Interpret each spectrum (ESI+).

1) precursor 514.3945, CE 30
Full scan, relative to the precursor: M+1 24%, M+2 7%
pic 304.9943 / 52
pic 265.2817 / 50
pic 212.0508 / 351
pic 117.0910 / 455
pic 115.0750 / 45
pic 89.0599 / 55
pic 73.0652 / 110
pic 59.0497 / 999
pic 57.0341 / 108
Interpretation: Ion C25H56NO9+, likely [M+NH4]+ of C25H52O9; structure open. Likely class: Organooxygen compounds. Estimated probability 0.88. tR 68 s.
Possible structures for C25H52O9 [M+NH4]+ (probability): COC(C)COC(C)COC(C)COC(C)COC(C)COC(C)COC(C)COC(C)CO: 16%; COCC(C)OCC(C)OCC(C)OCC(C)OCC(C)OCC(C)OCC(C)OCC(C)O: 9%; none of these: 75%
Peak assignments: 57.0341: C3H5O+; 59.0497: C3H7O+; 73.0652: C4H9O+; 89.0599: C4H9O2+; 115.0750: C6H11O2+; 117.0910: C6H13O2+

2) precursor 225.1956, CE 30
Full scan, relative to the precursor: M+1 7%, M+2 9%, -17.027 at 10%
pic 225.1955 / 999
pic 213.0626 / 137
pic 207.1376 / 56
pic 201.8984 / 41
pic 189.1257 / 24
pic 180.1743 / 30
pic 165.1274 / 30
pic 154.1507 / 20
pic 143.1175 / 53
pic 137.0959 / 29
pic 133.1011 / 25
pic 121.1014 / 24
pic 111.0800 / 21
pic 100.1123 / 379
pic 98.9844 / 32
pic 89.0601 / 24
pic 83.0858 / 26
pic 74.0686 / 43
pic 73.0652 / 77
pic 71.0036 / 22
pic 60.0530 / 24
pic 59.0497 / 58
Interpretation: [M+H]+ of C13H24N2O, probably Dicyclohexylurea, O=C(NC1CCCCC1)NC1CCCCC1. Estimated probability 0.90. tR 68 s.
Possible structures for C13H24N2O [M+H]+ (probability): Dicyclohexylurea, O=C(NC1CCCCC1)NC1CCCCC1: 90%; none of these: 10%
Peak assignments: 59.0497: C3H7O+ loss of C10H18N2; 73.0652: C4H9O+ loss of C9H16N2; 83.0858: C6H11+ (*C1CCCCC1); 100.1123: C6H14N+ (*NC1CCCCC1); 111.0800: C7H11O+ loss of C6H14N2; 121.1014: C9H13+ loss of C4H12N2O; 133.1011: C10H13+ loss of C3H12N2O; 137.0959: C9H13O+ loss of C4H12N2; 143.1175: C7H15N2O+ (*NC(=O)NC1CCCCC1); 165.1274: C11H17O+ loss of C2H8N2; 180.1743: C12H22N+ loss of CH3NO; 225.1955: precursor

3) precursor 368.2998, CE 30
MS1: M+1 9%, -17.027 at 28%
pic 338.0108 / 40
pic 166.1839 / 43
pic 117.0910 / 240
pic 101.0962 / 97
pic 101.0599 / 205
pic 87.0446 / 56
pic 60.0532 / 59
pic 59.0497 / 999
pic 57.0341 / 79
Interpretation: Ion C18H42NO6+, likely [M+NH4]+ of C18H38O6; structure open. Likely class: Organooxygen compounds. Estimated probability 0.90. tR 68 s.
Possible structures for C18H38O6 [M+NH4]+ (probability): CCCOC(C)COC(C)COC(C)COC(C)COC(C)CO: 19%; CC(O)COC(C)COC(C)COC(C)COC(C)COC(C)C (in silico): 14%; CC(C)OC(C)COC(C)COC(C)COC(C)COC(C)CO: 6%; CCCOCC(C)OCC(C)OCC(C)OCC(C)OCC(C)O: 6%; none of these: 55%
Peak assignments: 57.0341: C3H5O+; 59.0497: C3H7O+; 87.0446: C4H7O2+; 101.0599: C5H9O2+; 101.0962: C6H13O+; 117.0910: C6H13O2+

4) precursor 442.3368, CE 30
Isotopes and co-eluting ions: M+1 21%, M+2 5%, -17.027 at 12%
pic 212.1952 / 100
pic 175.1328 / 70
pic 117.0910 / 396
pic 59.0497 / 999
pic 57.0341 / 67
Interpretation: [M+NH4]+ of C21H44O8, probably PPG (7), CC(O)COC(C)COC(C)COC(C)COC(C)COC(C)COC(C)CO. Likely class: Organooxygen compounds. Estimated probability 0.85. tR 68 s.
Possible structures for C21H44O8 [M+NH4]+ (probability): PPG (7), CC(O)COC(C)COC(C)COC(C)COC(C)COC(C)COC(C)CO: 85%; CC(O)COCC(C)OCC(C)OCC(C)OCC(C)OCC(C)OCC(C)O: 3%; none of these: 12%
Peak assignments: 57.0341: C3H5O+; 59.0497: C3H7O+; 117.0910: C6H13O2+; 175.1328: C9H19O3+

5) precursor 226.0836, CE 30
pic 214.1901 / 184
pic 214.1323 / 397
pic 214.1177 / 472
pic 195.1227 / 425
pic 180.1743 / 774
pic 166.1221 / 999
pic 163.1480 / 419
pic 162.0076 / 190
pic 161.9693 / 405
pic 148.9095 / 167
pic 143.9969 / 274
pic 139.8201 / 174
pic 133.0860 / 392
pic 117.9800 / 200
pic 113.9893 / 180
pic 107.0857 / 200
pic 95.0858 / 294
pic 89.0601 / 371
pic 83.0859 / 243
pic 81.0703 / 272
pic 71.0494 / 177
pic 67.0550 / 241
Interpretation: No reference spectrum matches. No formula scored well. Low-mass fragments fit 133.0860 C6H13O3+, 107.0857 C8H11+, 95.0858 C7H11+, 89.0601 C4H9O2+, 83.0859 C6H11+, 81.0703 C6H9+, 71.0494 C4H7O+. Often a marker: 133.0860 (polyethylene glycol unit), 89.0601 (polyethylene glycol unit); isomers are possible. The spectrum may be mixed. tR 69 s.

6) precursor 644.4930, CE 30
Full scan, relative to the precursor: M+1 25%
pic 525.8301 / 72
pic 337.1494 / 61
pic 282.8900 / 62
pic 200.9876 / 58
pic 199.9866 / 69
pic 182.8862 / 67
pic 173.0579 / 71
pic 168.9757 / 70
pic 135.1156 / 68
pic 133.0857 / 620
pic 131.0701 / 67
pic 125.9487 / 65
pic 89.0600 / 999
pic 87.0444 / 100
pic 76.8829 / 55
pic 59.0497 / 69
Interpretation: [M+NH4]+ of C32H66O11; a weak lead is CCCCCCCCCCCCOCCOCCOCCOCCOCCOCCOCCOCCOCCOCCO or something close to it. Likely class: Organooxygen compounds. Estimated probability 0.50. tR 70 s.
Possible structures for C32H66O11 [M+NH4]+ (probability): CCCCCCCCCCCCOCCOCCOCCOCCOCCOCCOCCOCCOCCOCCO: 35%; CCCCCCCCCCCCC(O)COCCOCCOCCOCCOCCOCCOCCOCCOCCO: 4%; CCCCCCCCCCOCC(C)OCC(C)OCCOCCOCCOCCOCCOCCOCCOCCO (in silico): 3%; none of these: 58%
Peak assignments: 59.0497: C3H7O+; 87.0444: C4H7O2+; 89.0600: C4H9O2+; 131.0701: C6H11O3+; 133.0857: C6H13O3+; 200.9876: C3H5O10+; 337.1494: C14H25O9+

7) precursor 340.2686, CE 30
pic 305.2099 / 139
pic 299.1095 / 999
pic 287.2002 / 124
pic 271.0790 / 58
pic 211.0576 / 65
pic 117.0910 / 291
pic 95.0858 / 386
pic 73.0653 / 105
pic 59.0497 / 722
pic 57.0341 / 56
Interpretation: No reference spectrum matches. No formula scored well. Low-mass fragments fit 117.0910 C6H13O2+, 95.0858 C7H11+, 73.0653 C4H9O+. The spectrum may be mixed. tR 70 s.

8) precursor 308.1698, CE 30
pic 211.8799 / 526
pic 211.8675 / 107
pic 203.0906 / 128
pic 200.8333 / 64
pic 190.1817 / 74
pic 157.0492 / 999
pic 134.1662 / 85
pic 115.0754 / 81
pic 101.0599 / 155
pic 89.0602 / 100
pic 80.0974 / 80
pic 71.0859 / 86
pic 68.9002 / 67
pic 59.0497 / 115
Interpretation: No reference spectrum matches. No formula scored well. Low-mass fragments fit 115.0754 C6H11O2+, 101.0599 C5H9O2+, 89.0602 C4H9O2+, 71.0859 C5H11+, 59.0497 C3H7O+. tR 70 s.

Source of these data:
Instrument: Thermo Q Exactive HF-X Orbitrap
Study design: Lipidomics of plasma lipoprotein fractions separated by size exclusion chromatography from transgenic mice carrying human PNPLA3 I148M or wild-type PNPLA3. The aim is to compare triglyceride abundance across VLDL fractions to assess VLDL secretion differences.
Method: reversed phase C30, polarity switching
Run type: pooled QC
This injection: sample source: Plasma VLDL Fraction; material: Blood (plasma); chromatography: Reversed phase; Thermo Accucore C30 (150 x 2.1 mm, 2.6 µm)
Data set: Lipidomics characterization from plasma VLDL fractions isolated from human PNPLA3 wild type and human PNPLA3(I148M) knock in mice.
